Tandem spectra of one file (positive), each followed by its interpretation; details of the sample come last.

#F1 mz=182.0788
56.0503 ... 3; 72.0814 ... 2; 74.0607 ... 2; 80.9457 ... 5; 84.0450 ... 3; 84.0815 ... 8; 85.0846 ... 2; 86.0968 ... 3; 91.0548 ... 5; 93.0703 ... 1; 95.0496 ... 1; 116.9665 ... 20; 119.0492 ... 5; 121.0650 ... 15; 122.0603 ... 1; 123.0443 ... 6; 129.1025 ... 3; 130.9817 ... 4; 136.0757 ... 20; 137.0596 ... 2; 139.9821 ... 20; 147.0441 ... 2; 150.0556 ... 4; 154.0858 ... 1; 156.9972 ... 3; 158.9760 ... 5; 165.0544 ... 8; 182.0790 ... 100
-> Low-mass fragments fit 86.0968 C5H12N+, 84.0450 C4H6NO+, 74.0607 C3H8NO+. It comes off at 0.6 min.

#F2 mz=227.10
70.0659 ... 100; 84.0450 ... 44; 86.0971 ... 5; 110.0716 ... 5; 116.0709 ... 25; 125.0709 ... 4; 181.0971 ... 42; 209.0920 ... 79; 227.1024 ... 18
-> Low-mass fragments fit 116.0709 C5H10NO2+, 86.0971 C5H12N+, 84.0450 C4H6NO+. It comes off at 0.6 min.

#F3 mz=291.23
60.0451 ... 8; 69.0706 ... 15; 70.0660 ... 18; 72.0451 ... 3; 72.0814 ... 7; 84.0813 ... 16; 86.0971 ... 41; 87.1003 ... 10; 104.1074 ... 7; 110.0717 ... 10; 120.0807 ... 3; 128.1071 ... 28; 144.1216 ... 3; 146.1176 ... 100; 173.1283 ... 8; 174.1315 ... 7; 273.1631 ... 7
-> The ion at 146.1176 would be the monomer if this is a proton-bound dimer. Low-mass fragments fit 110.0717 C5H8N3+, 104.1074 C5H14NO+, 84.0813 C5H10N+, 72.0814 C4H10N+. It comes off at 0.6 min.

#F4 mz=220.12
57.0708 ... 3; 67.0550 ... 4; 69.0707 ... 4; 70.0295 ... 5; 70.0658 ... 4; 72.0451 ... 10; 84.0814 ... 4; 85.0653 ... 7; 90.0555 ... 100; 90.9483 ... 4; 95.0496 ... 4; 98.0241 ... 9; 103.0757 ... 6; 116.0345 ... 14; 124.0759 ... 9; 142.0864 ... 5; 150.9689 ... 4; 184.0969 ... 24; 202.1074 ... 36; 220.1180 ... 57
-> Low-mass fragments fit 142.0864 C7H12NO2+, 116.0345 C4H6NO3+, 103.0757 C5H11O2+, 90.0555 C3H8NO2+, 85.0653 C5H9O+. It comes off at 0.6 min.

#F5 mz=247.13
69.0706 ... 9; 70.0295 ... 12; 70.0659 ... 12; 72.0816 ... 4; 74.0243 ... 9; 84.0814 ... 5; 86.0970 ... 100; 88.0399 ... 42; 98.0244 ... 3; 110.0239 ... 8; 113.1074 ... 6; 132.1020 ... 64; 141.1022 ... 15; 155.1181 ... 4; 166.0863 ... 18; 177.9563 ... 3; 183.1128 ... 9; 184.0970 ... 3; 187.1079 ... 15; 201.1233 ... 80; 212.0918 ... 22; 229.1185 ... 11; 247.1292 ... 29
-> Low-mass fragments fit 141.1022 C7H13N2O+, 132.1020 C6H14NO2+, 113.1074 C6H13N2+, 88.0399 C3H6NO2+, 86.0970 C5H12N+, 84.0814 C5H10N+. It comes off at 0.7 min.

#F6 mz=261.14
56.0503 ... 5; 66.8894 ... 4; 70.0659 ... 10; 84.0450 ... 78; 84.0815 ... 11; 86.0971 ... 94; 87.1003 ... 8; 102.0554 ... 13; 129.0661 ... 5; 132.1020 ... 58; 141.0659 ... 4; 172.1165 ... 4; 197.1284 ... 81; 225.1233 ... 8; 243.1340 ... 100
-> Low-mass fragments fit 132.1020 C6H14NO2+, 102.0554 C4H8NO2+, 86.0971 C5H12N+, 84.0450 C4H6NO+. It comes off at 0.7 min.

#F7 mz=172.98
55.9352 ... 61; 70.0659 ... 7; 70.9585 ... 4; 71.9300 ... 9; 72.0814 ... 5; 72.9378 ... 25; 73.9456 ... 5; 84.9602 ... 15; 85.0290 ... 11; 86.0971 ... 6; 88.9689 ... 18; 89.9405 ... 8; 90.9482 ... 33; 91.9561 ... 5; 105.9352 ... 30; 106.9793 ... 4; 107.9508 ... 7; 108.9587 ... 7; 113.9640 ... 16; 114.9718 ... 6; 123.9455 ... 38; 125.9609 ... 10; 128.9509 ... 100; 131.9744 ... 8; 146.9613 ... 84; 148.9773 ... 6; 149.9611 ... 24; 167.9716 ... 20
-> Likely inorganic or metal-containing ion. Confidence 0.80. It comes off at 0.7 min.

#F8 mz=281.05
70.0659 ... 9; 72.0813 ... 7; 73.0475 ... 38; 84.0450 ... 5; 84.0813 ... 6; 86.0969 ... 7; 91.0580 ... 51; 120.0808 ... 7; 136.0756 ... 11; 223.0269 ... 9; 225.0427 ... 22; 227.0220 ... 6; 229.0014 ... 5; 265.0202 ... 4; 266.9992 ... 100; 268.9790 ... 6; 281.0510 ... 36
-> Likely siloxane background ion. Confidence 0.95. It comes off at 0.8 min.

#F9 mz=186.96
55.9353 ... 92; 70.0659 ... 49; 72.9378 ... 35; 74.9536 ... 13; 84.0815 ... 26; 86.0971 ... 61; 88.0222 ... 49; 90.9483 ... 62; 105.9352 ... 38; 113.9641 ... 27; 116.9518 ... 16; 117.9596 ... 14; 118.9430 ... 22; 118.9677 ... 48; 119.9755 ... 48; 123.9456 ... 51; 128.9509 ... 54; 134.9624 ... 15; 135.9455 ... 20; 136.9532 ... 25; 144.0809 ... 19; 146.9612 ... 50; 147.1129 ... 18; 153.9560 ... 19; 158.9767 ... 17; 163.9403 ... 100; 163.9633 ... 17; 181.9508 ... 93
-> Likely inorganic or metal-containing ion. Confidence 0.80. It comes off at 0.8 min.

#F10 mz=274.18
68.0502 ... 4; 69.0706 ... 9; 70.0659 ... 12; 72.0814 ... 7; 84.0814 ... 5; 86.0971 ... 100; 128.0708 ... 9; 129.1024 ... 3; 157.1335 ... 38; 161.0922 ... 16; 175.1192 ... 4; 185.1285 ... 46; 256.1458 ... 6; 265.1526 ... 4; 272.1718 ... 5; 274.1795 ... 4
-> Low-mass fragments fit 128.0708 C6H10NO2+, 86.0971 C5H12N+, 72.0814 C4H10N+. It comes off at 0.8 min.

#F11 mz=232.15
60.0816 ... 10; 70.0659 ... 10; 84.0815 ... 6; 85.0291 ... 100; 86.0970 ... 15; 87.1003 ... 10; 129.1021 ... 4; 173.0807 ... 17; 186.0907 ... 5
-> Low-mass fragments fit 86.0970 C5H12N+. It comes off at 0.8 min.

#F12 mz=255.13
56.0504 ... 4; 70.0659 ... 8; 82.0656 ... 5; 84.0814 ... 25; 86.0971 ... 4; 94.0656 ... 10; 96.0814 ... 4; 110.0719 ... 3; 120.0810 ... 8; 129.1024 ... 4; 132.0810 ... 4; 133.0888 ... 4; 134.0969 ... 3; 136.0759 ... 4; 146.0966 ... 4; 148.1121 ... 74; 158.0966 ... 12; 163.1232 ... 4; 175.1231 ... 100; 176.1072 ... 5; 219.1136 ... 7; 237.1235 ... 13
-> No annotation. It comes off at 0.8 min.

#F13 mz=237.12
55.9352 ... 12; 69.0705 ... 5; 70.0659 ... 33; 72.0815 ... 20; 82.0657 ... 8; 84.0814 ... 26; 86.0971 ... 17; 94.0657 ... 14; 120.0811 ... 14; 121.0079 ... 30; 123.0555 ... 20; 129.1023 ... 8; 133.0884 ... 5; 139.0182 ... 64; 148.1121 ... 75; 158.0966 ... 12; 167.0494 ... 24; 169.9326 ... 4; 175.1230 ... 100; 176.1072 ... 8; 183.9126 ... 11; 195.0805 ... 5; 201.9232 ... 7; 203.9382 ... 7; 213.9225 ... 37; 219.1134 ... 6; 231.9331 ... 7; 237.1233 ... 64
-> Low-mass fragments fit 129.1023 C6H13N2O+, 94.0657 C6H8N+, 86.0971 C5H12N+, 84.0814 C5H10N+, 82.0657 C5H8N+, 69.0705 C5H9+. It comes off at 0.8 min.

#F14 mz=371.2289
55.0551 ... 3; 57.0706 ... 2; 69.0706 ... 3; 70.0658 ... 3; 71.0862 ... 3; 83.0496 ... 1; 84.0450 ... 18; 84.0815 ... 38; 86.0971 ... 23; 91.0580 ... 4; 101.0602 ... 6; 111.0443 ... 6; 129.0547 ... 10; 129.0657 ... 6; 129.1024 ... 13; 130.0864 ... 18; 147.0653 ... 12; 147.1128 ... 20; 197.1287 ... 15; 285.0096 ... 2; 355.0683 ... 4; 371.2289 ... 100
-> Low-mass fragments fit 147.1128 C6H15N2O2+, 147.0653 C6H11O4+, 130.0864 C6H12NO2+, 129.1024 C6H13N2O+, 129.0657 C5H9N2O2+, 129.0547 C6H9O3+, 111.0443 C6H7O2+, 101.0602 C5H9O2+, 86.0971 C5H12N+, 84.0450 C4H6NO+. It comes off at 0.9 min.

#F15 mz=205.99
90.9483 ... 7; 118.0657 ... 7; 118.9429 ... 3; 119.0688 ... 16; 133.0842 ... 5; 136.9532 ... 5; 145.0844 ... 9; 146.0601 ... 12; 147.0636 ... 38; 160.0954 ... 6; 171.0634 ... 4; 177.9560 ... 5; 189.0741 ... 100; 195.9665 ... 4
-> Likely inorganic or metal-containing ion. This scan alone may not settle the call. Confidence 0.78. It comes off at 0.9 min.

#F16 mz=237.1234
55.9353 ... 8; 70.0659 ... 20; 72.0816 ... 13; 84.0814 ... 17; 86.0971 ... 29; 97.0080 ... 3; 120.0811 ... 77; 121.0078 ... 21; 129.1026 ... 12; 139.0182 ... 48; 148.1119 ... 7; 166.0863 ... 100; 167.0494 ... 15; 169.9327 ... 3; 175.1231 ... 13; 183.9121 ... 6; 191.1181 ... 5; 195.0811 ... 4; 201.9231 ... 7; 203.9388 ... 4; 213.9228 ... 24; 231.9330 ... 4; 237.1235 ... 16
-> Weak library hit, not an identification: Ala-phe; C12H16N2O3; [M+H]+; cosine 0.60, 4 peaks. Low-mass fragments fit 129.1026 C6H13N2O+, 120.0811 C8H10N+, 84.0814 C5H10N+. It comes off at 1.0 min.

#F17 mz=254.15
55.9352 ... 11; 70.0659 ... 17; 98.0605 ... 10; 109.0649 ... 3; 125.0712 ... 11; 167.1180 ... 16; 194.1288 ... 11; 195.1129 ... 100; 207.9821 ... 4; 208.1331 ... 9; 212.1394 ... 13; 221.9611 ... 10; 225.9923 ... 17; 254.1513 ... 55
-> Low-mass fragments fit 167.1180 C9H15N2O+, 125.0712 C6H9N2O+, 98.0605 C5H8NO+. It comes off at 1.0 min.

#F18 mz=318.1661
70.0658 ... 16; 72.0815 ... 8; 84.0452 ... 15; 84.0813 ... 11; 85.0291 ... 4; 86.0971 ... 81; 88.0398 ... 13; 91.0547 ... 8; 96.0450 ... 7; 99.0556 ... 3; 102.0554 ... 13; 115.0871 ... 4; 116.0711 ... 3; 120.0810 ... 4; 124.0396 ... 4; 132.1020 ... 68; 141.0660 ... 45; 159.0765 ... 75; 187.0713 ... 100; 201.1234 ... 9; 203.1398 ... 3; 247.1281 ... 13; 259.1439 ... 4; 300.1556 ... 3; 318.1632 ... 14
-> Low-mass fragments fit 159.0765 C6H11N2O3+, 141.0660 C6H9N2O2+, 132.1020 C6H14NO2+, 102.0554 C4H8NO2+, 96.0450 C5H6NO+, 91.0547 C7H7+, 88.0398 C3H6NO2+, 86.0971 C5H12N+, 84.0813 C5H10N+. It comes off at 1.0 min.

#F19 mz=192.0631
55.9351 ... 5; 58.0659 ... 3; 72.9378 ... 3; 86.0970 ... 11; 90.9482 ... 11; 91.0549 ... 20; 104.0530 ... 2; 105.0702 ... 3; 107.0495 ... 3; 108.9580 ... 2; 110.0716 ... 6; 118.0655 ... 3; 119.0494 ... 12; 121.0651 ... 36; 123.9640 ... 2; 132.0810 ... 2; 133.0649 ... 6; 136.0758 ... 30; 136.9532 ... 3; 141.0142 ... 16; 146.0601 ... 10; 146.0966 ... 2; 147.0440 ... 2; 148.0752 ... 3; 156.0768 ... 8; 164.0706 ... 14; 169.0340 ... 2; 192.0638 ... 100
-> Low-mass fragments fit 136.0758 C8H10NO+, 121.0651 C8H9O+, 110.0716 C5H8N3+, 107.0495 C7H7O+, 91.0549 C7H7+. It comes off at 1.1 min.

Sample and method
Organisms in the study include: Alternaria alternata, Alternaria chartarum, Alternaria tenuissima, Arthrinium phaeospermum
Acquired on: Q Exactive Plus
Preparation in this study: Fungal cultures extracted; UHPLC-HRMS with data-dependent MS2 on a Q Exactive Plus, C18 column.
Method: UHPLC-HRMS ddMS2 C18 Q Exactive Plus
Study: environmental fungi dataset 01
